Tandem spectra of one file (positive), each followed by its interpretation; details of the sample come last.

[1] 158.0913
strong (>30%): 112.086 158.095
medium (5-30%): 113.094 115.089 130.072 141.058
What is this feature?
Neutral losses: CH2O2 to 112.086. Formula candidates: C6H12N3O2+ 0.15. RT = 2.6 min

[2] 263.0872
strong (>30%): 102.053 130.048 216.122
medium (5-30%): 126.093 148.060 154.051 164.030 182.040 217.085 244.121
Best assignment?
By mass alone: 102.053 C4H8NO2+. RT = 2.6 min

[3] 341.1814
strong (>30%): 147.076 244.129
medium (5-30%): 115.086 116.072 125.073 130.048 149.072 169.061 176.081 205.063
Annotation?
By mass alone: 116.072 C5H10NO2+, 115.086 C5H11N2O+. RT = 2.6 min

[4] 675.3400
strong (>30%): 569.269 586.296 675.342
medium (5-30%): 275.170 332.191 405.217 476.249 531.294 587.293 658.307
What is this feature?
Unassigned. RT = 2.8 min

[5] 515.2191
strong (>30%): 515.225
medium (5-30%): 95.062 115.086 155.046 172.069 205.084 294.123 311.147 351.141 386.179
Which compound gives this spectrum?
Neutral losses: C5H7NO3 to 386.179. By mass alone: 115.086 C5H11N2O+, 95.062 C5H7N2+. RT = 2.9 min

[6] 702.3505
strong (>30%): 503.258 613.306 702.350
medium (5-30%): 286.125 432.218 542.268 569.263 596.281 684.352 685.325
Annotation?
Neutral losses: NH3 to 685.325. RT = 2.9 min

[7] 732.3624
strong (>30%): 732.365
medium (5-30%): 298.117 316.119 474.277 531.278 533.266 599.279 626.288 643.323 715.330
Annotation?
Neutral losses: NH3 to 715.330. RT = 3.1 min

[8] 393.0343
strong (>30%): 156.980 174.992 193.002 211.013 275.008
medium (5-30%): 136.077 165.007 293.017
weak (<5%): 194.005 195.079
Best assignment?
Formula candidates: C10H19O12P2+ 0.33. RT = 3.9 min

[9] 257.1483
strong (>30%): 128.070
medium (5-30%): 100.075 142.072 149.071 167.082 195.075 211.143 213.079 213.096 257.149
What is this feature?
Neutral losses: CH2O2 to 211.143. Formula candidates: C12H21N2O4+ 0.56. The first would be C12H20N2O4 as [M+H]+. If C12H21N2O4+: fragment formulas: 211.143 C11H19N2O2+, 195.075 C9H11N2O3+, 167.082 C8H11N2O2+, 128.070 C6H10NO2+, 100.075 C5H10NO+. RT = 4.4 min

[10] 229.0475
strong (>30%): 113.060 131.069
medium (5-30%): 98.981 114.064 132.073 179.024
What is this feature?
C6H14O7P+; most likely C6H13O7P as [M+H]+. No structure assigned. RT = 4.5 min.
Peak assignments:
131.069 C6H11O3+
113.060 C6H9O2+
Structure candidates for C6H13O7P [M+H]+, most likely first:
5-phosphomevalonate, CC(O)(CCOP(=O)(O)O)CC(=O)O, p=43%
[(2R,3S)-2,3-dihydroxy-4-oxohexyl] dihydrogen phosphate, CCC(=O)C(O)C(O)COP(=O)(O)O, p=7%
PA 3:0, CCC(=O)OCC(O)COP(=O)(O)O, p=4%
something else, p=46%

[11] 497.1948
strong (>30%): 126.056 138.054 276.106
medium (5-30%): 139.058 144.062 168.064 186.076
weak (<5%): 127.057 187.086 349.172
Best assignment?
[M+H]+ of C19H32N2O13; probably (NAG)(NAM)-None, CC(=O)NC1C(OC2C(CO)OC(O)C(NC(C)=O)C2OC(C)C(=O)O)OC(CO)C(O)C1O or a near isomer. Class: Organooxygen compounds. RT = 4.8 min.
Peak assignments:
276.106 C11H18NO7+
186.076 C8H12NO4+
138.054 C7H8NO2+
126.056 C6H8NO2+
Structure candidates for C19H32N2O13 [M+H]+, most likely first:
(NAG)(NAM)-None, CC(=O)NC1C(OC2C(CO)OC(O)C(NC(C)=O)C2OC(C)C(=O)O)OC(CO)C(O)C1O, p=11%
beta-MurNAc-(1->4)-GlcpNAc, CC(=O)NC1C(O)OC(CO)C(OC2OC(CO)C(O)C(OC(C)C(=O)O)C2NC(C)=O)C1O, p=11%
something else, p=78%

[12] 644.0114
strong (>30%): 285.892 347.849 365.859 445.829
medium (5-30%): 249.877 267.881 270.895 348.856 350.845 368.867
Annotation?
Reads as inorganic or metal-containing ion. RT = 5.1 min

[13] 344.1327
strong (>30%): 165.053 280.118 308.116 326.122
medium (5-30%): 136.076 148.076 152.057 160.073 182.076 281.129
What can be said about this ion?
C15H22NO8+; most likely C15H21NO8 as [M+H]+. No structure assigned. RT = 5.1 min.
Peak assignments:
326.122 C15H20NO7+
308.116 C15H18NO6+
280.118 C14H18NO5+
165.053 C9H9O3+
152.057 C4H10NO5+
148.076 C9H10NO+
136.076 C8H10NO+
Structure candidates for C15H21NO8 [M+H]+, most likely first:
O=C(O)C(Cc1ccc(O)cc1)NCC(=O)C(O)C(O)C(O)CO, p=9%
N-(1-deoxy-fructopyranos-1-yl)-tyrosine betaine, O=C(O)C(Cc1ccc(O)cc1)NCC1(O)OCC(O)C(O)C1O, p=4%
something else, p=87%

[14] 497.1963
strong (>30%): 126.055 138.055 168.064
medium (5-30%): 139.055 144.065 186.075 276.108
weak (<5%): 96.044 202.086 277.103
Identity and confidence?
[M+H]+ of C19H32N2O13; probably (NAG)(NAM)-None, CC(=O)NC1C(OC2C(CO)OC(O)C(NC(C)=O)C2OC(C)C(=O)O)OC(CO)C(O)C1O or a near isomer. RT = 5.5 min.
Peak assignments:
277.103 C10H17N2O7+
276.108 C11H18NO7+
186.075 C8H12NO4+
168.064 C8H10NO3+
144.065 C6H10NO3+
139.055 C11H7+
138.055 C7H8NO2+
126.055 C6H8NO2+
96.044 C5H6NO+
Structure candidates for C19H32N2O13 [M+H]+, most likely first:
(NAG)(NAM)-None, CC(=O)NC1C(OC2C(CO)OC(O)C(NC(C)=O)C2OC(C)C(=O)O)OC(CO)C(O)C1O, p=11%
beta-MurNAc-(1->4)-GlcpNAc, CC(=O)NC1C(O)OC(CO)C(OC2OC(CO)C(O)C(OC(C)C(=O)O)C2NC(C)=O)C1O, p=11%
something else, p=78%

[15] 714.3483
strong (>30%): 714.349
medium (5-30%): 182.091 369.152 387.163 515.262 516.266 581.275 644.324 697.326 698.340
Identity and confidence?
Neutral losses: NH3 to 697.326. RT = 6.9 min

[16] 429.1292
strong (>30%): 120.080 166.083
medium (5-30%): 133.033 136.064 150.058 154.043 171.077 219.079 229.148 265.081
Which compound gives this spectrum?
Formula candidates: C13H25N4O10S+ 0.13. RT = 7.2 min

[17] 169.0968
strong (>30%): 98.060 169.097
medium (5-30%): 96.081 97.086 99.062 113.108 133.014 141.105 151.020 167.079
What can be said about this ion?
C8H13N2O2+; most likely C8H12N2O2 as [M+H]+. No structure assigned. RT = 8.4 min.
Peak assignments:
169.097 C8H13N2O2+ (precursor)
113.108 C6H13N2+
98.060 C5H8NO+
96.081 C6H10N+
Structure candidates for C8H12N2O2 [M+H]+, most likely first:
Cyclo(-Ala-Pro), CC1N=C(O)C2CCCN2C1=O, p=35%
CC1C(=O)NC(=O)C2CCCN12, p=6%
4-(dimethylaminomethylidene)piperidine-2,3-dione, CN(C)C=C1CCNC(=O)C1=O, p=4%
something else, p=55%

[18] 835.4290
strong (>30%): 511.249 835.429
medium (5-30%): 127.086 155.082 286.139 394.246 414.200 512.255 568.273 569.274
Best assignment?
Best ion formula, uncertain: C37H59N10O12+. RT = 8.4 min.
Peak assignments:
835.429 C37H59N10O12+ (precursor)
155.082 C7H11N2O2+
127.086 C6H11N2O+

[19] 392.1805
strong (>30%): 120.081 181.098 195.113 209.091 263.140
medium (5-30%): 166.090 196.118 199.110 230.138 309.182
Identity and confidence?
Best ion formula, uncertain: C19H26N3O6+. RT = 8.6 min.
Peak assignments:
309.182 C16H25N2O4+
263.140 C14H19N2O3+
230.138 C11H20NO4+
209.091 C10H13N2O3+
195.113 C10H15N2O2+
181.098 C9H13N2O2+
120.081 C8H10N+

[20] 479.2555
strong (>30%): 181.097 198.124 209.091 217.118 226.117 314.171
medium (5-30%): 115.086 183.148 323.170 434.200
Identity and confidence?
Neutral losses: C2H7N to 434.200. By mass alone: 115.086 C5H11N2O+. RT = 9.0 min

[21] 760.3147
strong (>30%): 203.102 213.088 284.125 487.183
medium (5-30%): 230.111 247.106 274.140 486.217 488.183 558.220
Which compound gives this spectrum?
C34H46N7O13+; most likely C34H45N7O13 as [M+H]+. No structure assigned. RT = 9.2 min.
Structure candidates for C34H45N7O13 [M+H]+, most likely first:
CC(NC(=O)C(CC(=O)O)NC(=O)C1CCCN1C(=O)C(Cc1ccc(O)cc1)NC(=O)C1CCC(=O)N1)C(=O)N1CCCC1C(=O)NC(CO)C(=O)O (in silico), p=17%
something else, p=83%

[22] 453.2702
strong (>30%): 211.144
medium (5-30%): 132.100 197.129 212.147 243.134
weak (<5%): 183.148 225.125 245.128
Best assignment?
Best ion formula, uncertain: C22H37N4O6+. RT = 9.3 min.
Peak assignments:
243.134 C11H19N2O4+
211.144 C11H19N2O2+
197.129 C10H17N2O2+
183.148 C10H19N2O+

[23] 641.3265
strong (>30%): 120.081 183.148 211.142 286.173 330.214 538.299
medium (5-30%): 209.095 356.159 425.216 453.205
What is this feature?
No confident match or formula. RT = 9.6 min

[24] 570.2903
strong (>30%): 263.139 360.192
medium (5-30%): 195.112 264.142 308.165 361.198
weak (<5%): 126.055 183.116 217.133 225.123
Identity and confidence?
Formula candidates: C28H44NO11+ 0.25. RT = 9.7 min

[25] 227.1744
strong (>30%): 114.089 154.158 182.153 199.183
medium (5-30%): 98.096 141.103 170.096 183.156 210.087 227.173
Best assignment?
Possibly a dimer of the ion at 114.089. Neutral losses: CH3NO to 182.153. By mass alone: 154.158 C10H20N+, 98.096 C6H12N+. RT = 9.7 min

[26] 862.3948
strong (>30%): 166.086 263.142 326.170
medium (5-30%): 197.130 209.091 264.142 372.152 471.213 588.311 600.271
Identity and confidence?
C43H56N7O12+; most likely C43H55N7O12 as [M+H]+. No structure assigned. A better scan would help confirm this. RT = 9.8 min.
Peak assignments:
209.091 C10H13N2O3+
197.130 C10H17N2O2+
166.086 C9H12NO2+

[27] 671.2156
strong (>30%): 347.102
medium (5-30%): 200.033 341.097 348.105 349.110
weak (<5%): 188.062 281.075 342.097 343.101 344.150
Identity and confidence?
Unknown. RT = 10.0 min

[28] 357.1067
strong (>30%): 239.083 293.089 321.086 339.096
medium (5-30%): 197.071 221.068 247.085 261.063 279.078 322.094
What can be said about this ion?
Neutral losses: H2O to 339.096, 2 H2O to 321.086, CH2O2 + H2O to 293.089. Formula candidates: C18H17N2O6+ 0.80. The first would be C18H16N2O6 as [M+H]+. If C18H17N2O6+: fragment formulas: 339.096 C18H15N2O5+, 321.086 C18H13N2O4+, 279.078 C16H11N2O3+, 247.085 C16H11N2O+, 239.083 C14H11N2O2+, 197.071 C12H9N2O+. RT = 10.1 min

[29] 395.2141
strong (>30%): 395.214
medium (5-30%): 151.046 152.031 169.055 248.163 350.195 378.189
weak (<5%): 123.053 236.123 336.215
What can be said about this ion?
Neutral losses: NH3 to 378.189, CH3NO to 350.195. RT = 10.3 min

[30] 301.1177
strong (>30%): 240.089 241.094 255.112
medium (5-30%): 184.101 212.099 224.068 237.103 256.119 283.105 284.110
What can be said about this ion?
Best ion formula, uncertain: C16H17N2O4+. RT = 10.9 min.
Peak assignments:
283.105 C16H15N2O3+
255.112 C15H15N2O2+
237.103 C15H13N2O+
224.068 C14H10NO2+

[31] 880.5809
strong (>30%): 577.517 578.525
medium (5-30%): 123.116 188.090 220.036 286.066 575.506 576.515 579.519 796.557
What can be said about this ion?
Best ion formula, uncertain: C45H87NO13P+. A better scan would help confirm this. RT = 11.0 min.
Peak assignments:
578.525 C33H73NO4P+
575.506 C37H67O4+
220.036 C7H11NO5P+
188.090 C8H14NO4+
123.116 C9H15+

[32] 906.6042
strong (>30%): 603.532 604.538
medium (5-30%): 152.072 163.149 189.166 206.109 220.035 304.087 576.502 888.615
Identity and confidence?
Best ion formula, uncertain: C47H89NO13P+. RT = 11.0 min.
Peak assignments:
576.502 C36H66NO4+
220.035 C7H11NO5P+
189.166 C14H21+
163.149 C12H19+
152.072 C8H10NO2+

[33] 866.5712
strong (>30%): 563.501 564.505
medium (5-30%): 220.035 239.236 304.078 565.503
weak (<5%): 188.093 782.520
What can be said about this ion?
Best ion formula, uncertain: C44H85NO13P+. RT = 11.5 min.
Peak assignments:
782.520 C39H77NO12P+
239.236 C16H31O+
220.035 C7H11NO5P+
188.093 C8H14NO4+

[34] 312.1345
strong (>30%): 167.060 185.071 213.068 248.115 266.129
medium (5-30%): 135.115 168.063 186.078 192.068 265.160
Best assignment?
Tentatively CC(C)C(NC(=O)c1cc2c(cn1)[nH]c1ccccc12)C(=O)O (C17H17N3O3, [M+H]+). RT = 11.6 min.
Peak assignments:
266.129 C16H16N3O+
213.068 C12H9N2O2+
185.071 C11H9N2O+
167.060 C11H7N2+
Structure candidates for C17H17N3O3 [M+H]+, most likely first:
CC(C)C(NC(=O)c1cc2c(cn1)[nH]c1ccccc12)C(=O)O, p=54%
CC(C)C(NC(=O)c1nccc2c1[nH]c1ccccc12)C(=O)O (in silico), p=5%
something else, p=41%

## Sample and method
Source given for the study: Colostethus panamansis
Instrument: maXis
Study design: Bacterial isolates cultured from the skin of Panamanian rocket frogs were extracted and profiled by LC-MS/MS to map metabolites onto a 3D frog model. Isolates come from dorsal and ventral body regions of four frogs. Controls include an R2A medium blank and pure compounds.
Medium: R2A broth
Setting: dorsal skin
Extract: ethyl acetate
Data set: 3D molecular cartography of the Panamanian rocket frog Colostethus panamansis (Dendrobatidae)
Repository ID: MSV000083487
